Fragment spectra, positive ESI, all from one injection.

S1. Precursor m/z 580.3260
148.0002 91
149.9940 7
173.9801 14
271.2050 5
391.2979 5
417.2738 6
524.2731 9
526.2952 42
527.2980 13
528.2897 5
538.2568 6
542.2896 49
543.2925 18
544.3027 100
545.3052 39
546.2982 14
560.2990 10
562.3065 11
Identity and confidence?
[M+Na]+ of C29H51NO7S; a weak lead is CC(CCCC(C)C1CCC2C3C(O)CC4CC(O)CCC4(C)C3CC(O)C12C)C(=O)NCCS(=O)(=O)O or something close to it. Likely class: Steroids and steroid derivatives. Confidence 0.51. It comes off at 307 s.
Annotated peaks: 148.0002: C5H3NNaO3+
Ranked candidates for C29H51NO7S [M+Na]+: CC(CCCC(C)C1CCC2C3C(O)CC4CC(O)CCC4(C)C3CC(O)C12C)C(=O)NCCS(=O)(=O)O (0.10); CC(CCCC(C)C1CCC2C3C(O)CC4CC(O)CC(O)C4(C)C3CCC12C)C(=O)NCCS(=O)(=O)O (0.05); none of these (0.85)

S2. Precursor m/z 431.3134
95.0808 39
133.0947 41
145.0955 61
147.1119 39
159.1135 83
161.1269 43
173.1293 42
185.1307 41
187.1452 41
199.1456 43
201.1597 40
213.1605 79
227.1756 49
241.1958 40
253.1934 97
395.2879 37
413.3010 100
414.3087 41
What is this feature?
Ion formula C27H43O4+; adduct and structure open. A better scan would help confirm this. Some main peaks are unassigned, so the spectrum may be mixed. It comes off at 303 s.

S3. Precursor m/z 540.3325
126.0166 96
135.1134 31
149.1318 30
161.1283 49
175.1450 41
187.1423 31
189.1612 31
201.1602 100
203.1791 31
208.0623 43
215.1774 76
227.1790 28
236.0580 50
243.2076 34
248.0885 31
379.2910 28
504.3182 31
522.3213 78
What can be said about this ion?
Ion formula probably C29H50NO6S+. Confidence 0.78. It comes off at 306 s.
Annotated peaks: 149.1318: C11H17+; 203.1791: C15H23+; 208.0623: C7H14NO4S+; 215.1774: C16H23+; 227.1790: C17H23+; 236.0580: C8H14NO5S+; 504.3182: C29H46NO4S+ (loss of 2 H2O); 522.3213: C29H48NO5S+ (loss of H2O)

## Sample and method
Source given for the study: animalia
Mass spectrometer: maXis
Preparation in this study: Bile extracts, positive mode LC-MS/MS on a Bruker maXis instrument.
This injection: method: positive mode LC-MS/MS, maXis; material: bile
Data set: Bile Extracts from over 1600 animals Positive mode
